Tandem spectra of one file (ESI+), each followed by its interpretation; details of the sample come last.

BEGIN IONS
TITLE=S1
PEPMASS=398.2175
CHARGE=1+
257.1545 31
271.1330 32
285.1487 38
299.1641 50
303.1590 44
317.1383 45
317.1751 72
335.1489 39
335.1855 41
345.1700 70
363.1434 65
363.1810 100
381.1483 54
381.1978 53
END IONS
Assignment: No annotation. Retention 6.6 min.

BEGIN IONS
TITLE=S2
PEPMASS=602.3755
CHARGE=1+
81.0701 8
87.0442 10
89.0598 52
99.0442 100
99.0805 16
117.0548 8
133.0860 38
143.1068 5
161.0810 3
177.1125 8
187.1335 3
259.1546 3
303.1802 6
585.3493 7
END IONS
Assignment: Low-mass fragments fit 143.1068 C8H15O2+, 133.0860 C6H13O3+, 117.0548 C5H9O3+, 99.0805 C6H11O+, 99.0442 C5H7O2+, 89.0598 C4H9O2+, 87.0442 C4H7O2+, 81.0701 C6H9+. Possible markers: 133.0860 (polyethylene glycol unit), 89.0598 (polyethylene glycol unit). Retention 6.7 min.

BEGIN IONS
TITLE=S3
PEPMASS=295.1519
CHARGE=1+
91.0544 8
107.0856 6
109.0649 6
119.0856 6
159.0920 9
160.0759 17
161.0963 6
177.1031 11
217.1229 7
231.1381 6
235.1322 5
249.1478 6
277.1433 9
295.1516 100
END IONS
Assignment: Low-mass fragments fit 159.0920 C10H11N2+, 119.0856 C9H11+, 109.0649 C7H9O+, 107.0856 C8H11+, 91.0544 C7H7+. Possible markers: 159.0920 (tryptophan immonium), 91.0544 (benzyl or tropylium). Retention 6.7 min.

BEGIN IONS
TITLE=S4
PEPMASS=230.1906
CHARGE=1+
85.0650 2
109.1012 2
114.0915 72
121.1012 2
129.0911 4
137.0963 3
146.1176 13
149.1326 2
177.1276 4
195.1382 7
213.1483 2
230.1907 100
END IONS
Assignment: Not annotated. Retention 6.7 min.

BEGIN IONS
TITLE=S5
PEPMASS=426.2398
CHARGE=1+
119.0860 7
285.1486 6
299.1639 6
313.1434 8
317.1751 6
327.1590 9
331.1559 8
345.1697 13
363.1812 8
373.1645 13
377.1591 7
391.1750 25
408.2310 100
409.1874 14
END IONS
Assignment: Low-mass fragments fit 119.0860 C9H11+. Retention 6.7 min.

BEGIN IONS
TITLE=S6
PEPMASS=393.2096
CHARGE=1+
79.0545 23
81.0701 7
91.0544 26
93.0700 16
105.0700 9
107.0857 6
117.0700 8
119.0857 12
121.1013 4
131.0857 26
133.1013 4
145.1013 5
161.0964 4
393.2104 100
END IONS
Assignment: Low-mass fragments fit 145.1013 C11H13+, 133.1013 C10H13+, 131.0857 C10H11+, 121.1013 C9H13+, 119.0857 C9H11+, 117.0700 C9H9+, 107.0857 C8H11+, 105.0700 C8H9+, 93.0700 C7H9+, 91.0544 C7H7+, 81.0701 C6H9+, 79.0545 C6H7+. Possible markers: 91.0544 (benzyl or tropylium). Retention 6.7 min.

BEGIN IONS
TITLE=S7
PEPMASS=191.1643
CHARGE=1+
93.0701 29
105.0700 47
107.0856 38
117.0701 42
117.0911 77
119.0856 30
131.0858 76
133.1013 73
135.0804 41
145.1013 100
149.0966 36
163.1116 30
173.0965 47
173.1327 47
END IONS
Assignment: Low-mass fragments fit 117.0911 C6H13O2+. Retention 6.7 min.

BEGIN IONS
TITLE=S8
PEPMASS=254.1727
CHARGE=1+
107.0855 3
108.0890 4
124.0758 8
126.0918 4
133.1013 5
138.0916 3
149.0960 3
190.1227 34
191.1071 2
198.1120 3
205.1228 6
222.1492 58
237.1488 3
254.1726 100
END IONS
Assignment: Unknown. Retention 6.7 min.

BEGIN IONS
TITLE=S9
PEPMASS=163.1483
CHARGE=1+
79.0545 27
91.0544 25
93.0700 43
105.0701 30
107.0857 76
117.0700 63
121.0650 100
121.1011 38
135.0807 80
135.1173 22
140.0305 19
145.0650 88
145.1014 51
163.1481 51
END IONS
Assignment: Low-mass fragments fit 135.1173 C10H15+, 121.1011 C9H13+, 107.0857 C8H11+, 105.0701 C8H9+, 93.0700 C7H9+, 91.0544 C7H7+, 79.0545 C6H7+. Possible markers: 91.0544 (benzyl or tropylium). Retention 6.8 min.

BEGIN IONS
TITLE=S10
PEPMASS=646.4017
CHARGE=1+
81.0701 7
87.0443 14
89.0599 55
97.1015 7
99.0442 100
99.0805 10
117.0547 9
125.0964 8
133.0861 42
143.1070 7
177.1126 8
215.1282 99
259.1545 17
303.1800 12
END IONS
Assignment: Low-mass fragments fit 143.1070 C8H15O2+, 133.0861 C6H13O3+, 125.0964 C8H13O+, 117.0547 C5H9O3+, 99.0805 C6H11O+, 99.0442 C5H7O2+, 97.1015 C7H13+, 89.0599 C4H9O2+, 87.0443 C4H7O2+, 81.0701 C6H9+. Possible markers: 133.0861 (polyethylene glycol unit), 89.0599 (polyethylene glycol unit). Retention 6.8 min.

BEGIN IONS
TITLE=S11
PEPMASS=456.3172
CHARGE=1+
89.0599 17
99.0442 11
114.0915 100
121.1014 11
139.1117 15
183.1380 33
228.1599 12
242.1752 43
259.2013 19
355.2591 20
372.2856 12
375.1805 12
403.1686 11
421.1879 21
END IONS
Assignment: Low-mass fragments fit 139.1117 C9H15O+, 121.1014 C9H13+, 114.0915 C6H12NO+, 99.0442 C5H7O2+, 89.0599 C4H9O2+. Possible markers: 89.0599 (polyethylene glycol unit). Retention 6.8 min.

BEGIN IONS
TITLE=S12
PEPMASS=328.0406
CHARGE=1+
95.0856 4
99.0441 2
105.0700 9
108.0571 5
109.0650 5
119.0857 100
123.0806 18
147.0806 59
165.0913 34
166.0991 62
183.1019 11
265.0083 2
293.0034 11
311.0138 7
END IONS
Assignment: Low-mass fragments fit 123.0806 C8H11O+, 119.0857 C9H11+, 105.0700 C8H9+. Retention 6.9 min.

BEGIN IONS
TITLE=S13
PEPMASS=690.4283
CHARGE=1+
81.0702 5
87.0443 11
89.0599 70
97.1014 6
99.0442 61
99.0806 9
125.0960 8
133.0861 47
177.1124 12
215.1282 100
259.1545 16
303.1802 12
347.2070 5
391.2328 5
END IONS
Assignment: Low-mass fragments fit 133.0861 C6H13O3+, 125.0960 C8H13O+, 99.0806 C6H11O+, 99.0442 C5H7O2+, 97.1014 C7H13+, 89.0599 C4H9O2+, 87.0443 C4H7O2+, 81.0702 C6H9+. Possible markers: 133.0861 (polyethylene glycol unit), 89.0599 (polyethylene glycol unit). Retention 6.9 min.

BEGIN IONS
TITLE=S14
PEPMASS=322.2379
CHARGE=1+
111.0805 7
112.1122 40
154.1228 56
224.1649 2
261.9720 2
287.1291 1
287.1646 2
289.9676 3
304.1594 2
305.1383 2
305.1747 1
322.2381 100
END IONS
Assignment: Low-mass fragments fit 154.1228 C9H16NO+, 112.1122 C7H14N+, 111.0805 C7H11O+. Retention 6.9 min.

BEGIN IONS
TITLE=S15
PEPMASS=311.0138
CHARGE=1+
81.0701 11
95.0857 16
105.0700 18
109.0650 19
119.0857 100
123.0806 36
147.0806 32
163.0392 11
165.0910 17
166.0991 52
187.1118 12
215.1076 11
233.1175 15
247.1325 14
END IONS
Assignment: Low-mass fragments fit 109.0650 C7H9O+, 105.0700 C8H9+, 95.0857 C7H11+, 81.0701 C6H9+. Retention 6.9 min.

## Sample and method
Source given for the study: environmental samples
Acquired on: Q Exactive
Study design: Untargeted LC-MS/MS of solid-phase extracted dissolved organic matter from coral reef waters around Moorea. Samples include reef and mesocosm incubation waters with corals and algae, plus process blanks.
Extract: solid-phase extraction (PPL)
Setting: coral reef, Moorea
Material: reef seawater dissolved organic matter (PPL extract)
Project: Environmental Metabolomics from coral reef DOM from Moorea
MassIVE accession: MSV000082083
